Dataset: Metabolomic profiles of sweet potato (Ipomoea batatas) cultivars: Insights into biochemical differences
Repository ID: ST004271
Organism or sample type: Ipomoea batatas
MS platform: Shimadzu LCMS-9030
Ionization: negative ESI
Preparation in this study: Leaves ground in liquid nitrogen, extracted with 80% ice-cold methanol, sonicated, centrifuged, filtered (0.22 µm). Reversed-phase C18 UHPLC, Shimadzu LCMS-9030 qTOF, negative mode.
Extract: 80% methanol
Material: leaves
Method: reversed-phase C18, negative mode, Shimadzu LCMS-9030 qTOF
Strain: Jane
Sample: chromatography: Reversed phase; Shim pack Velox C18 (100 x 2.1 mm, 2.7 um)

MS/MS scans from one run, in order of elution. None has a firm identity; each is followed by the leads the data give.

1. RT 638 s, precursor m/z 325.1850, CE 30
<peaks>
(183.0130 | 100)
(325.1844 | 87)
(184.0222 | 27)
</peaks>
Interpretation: Ion formula C18H29O3S-; adduct and structure open. A better scan would help confirm this.

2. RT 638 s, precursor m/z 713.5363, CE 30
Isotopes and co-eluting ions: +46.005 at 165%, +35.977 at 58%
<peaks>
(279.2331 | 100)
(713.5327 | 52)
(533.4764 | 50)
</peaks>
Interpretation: Best ion formula, uncertain: C44H73O7-.
Annotated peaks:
- m/z 279.2331 C18H31O2-
- m/z 533.4764 C31H65O6-
- m/z 713.5327 C44H73O7- (precursor)

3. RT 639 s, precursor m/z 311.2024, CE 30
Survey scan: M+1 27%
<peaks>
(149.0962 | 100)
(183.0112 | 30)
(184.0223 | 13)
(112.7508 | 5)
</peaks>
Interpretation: Likely formula C21H28O2 ([M-H]-, ion C21H27O2-). Likely class: Benzene and substituted derivatives.
Structure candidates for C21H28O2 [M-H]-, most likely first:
- 4-tert-butyl-2-[(5-tert-butyl-2-hydroxyphenyl)methyl]phenol, CC(C)(C)c1ccc(O)c(Cc2cc(C(C)(C)C)ccc2O)c1, p=0.11
- Cc1ccc(C(C)C)c(O)c1Cc1c(C)ccc(C(C)C)c1O, p=0.09
- 2-tert-butyl-6-[(3-tert-butyl-2-hydroxyphenyl)methyl]phenol, CC(C)(C)c1cccc(Cc2cccc(C(C)(C)C)c2O)c1O, p=0.05
- 4-butan-2-yl-2-[(5-butan-2-yl-2-hydroxyphenyl)methyl]phenol, CCC(C)c1ccc(O)c(Cc2cc(C(C)CC)ccc2O)c1, p=0.04
- Cc1cc(Cc2cc(C)c(C(C)C)cc2O)c(O)cc1C(C)C, p=0.03
- other, p=0.68
Annotated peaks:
- m/z 149.0962 C10H13O-

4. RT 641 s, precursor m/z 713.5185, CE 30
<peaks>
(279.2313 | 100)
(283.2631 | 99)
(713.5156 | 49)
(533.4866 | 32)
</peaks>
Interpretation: Probably PA 37:2, C40H75O8P, as [M-H]-. A better scan would help confirm this.
Annotated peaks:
- m/z 279.2313 C18H31O2-
- m/z 283.2631 C18H35O2-
- m/z 713.5156 C40H74O8P- (precursor)

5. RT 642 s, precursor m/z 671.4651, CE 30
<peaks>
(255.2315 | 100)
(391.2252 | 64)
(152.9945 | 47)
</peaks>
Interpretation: Likely formula C37H69O8P ([M-H]-, ion C37H68O8P-). Likely class: Glycerophospholipids.
Annotated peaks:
- m/z 255.2315 C16H31O2-
- m/z 391.2252 C19H36O6P-

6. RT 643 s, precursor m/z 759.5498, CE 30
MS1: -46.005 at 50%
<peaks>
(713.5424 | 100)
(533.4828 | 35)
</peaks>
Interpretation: Best ion formula, uncertain: C41H76NO11-. What was isolated is the M+1 isotope of that ion.

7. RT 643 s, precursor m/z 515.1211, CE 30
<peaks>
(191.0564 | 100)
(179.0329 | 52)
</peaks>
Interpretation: [M-H]- of C25H24O12: Isochlorogenic acid A, O=C(C=Cc1ccc(O)c(O)c1)OC1CC(O)(C(=O)O)CC(OC(=O)C=Cc2ccc(O)c(O)c2)C1O, or an isomer much like it.
Structure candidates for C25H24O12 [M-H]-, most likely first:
- Isochlorogenic acid A, O=C(C=Cc1ccc(O)c(O)c1)OC1CC(O)(C(=O)O)CC(OC(=O)C=Cc2ccc(O)c(O)c2)C1O, p=0.32
- Cynarin, O=C(C=Cc1ccc(O)c(O)c1)OC1CC(OC(=O)C=Cc2ccc(O)c(O)c2)(C(=O)O)CC(O)C1O, p=0.25
- 3,4-di-O-caffeoylquinic acid, O=C(C=Cc1ccc(O)c(O)c1)OC1CC(O)(C(=O)O)CC(O)C1OC(=O)C=Cc1ccc(O)c(O)c1, p=0.19
- O=C(C=Cc1ccc(O)c(O)c1)OC1CC(OC(=O)C=Cc2ccc(O)c(O)c2)C(O)C(O)(C(=O)O)C1, p=0.05
- 1,4-Dicaffeoylquinic acid, O=C(C=Cc1ccc(O)c(O)c1)OC1C(O)CC(OC(=O)C=Cc2ccc(O)c(O)c2)(C(=O)O)CC1O, p=0.05
- other, p=0.14
Annotated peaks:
- m/z 191.0564 C7H11O6-

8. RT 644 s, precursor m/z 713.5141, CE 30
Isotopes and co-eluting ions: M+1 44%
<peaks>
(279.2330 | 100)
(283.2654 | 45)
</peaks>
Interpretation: Lipid PA 37:2 (C40H75O8P, [M-H]-); chains and positions are not fixed.
Annotated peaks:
- m/z 279.2330 C18H31O2-
- m/z 283.2654 C18H35O2-

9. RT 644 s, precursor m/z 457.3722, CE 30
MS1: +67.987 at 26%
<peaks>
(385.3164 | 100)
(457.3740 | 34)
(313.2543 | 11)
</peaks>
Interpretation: Best ion formula, uncertain: C30H49O3-. A better scan would help confirm this. Much of the strong signal is not assigned to this ion.

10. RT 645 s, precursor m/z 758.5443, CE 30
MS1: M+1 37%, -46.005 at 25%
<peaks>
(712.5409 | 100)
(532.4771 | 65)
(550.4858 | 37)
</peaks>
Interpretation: Ion formula C41H76NO11-; adduct and structure open. A better scan would help confirm this.

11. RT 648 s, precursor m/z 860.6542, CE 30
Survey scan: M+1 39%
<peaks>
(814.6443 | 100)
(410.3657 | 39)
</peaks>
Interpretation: Ion formula C47H90NO12-; adduct and structure open. Likely class: Sphingolipids.
Annotated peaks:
- m/z 410.3657 C25H48NO3-
- m/z 814.6443 C46H88NO10-

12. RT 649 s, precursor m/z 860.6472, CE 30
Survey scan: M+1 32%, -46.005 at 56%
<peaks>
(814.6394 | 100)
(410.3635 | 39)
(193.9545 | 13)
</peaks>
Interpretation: Best ion formula, uncertain: C47H90NO12-. Likely class: Sphingolipids.
Annotated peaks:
- m/z 410.3635 C25H48NO3-
- m/z 814.6394 C46H88NO10-

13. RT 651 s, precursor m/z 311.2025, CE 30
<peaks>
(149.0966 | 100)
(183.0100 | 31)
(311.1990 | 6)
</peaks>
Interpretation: Likely formula C21H28O2 ([M-H]-, ion C21H27O2-). Likely class: Benzene and substituted derivatives.
Structure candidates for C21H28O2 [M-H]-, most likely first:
- 2-[(3,5-diethyl-2-hydroxyphenyl)methyl]-4,6-diethylphenol, CCc1cc(CC)c(O)c(Cc2cc(CC)cc(CC)c2O)c1, p=0.10
- Cc1cc(Cc2cc(C)c(C(C)C)cc2O)c(O)cc1C(C)C, p=0.07
- 2-tert-butyl-6-[(3-tert-butyl-2-hydroxyphenyl)methyl]phenol, CC(C)(C)c1cccc(Cc2cccc(C(C)(C)C)c2O)c1O, p=0.06
- 4-tert-butyl-2-[(5-tert-butyl-2-hydroxyphenyl)methyl]phenol, CC(C)(C)c1ccc(O)c(Cc2cc(C(C)(C)C)ccc2O)c1, p=0.06
- other, p=0.71
Annotated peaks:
- m/z 149.0966 C10H13O-
- m/z 311.1990 C21H27O2- (precursor)

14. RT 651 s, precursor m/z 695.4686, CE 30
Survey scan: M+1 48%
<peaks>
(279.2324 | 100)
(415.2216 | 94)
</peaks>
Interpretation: Likely formula C39H69O8P ([M-H]-, ion C39H68O8P-). Likely class: Glycerophospholipids.
Annotated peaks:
- m/z 279.2324 C18H31O2-

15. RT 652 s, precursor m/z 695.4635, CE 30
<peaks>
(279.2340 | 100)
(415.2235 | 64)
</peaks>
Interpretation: Ion formula C39H68O8P-; adduct and structure open. Likely class: Glycerophospholipids.
Annotated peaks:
- m/z 279.2340 C18H31O2-
- m/z 415.2235 C21H36O6P-
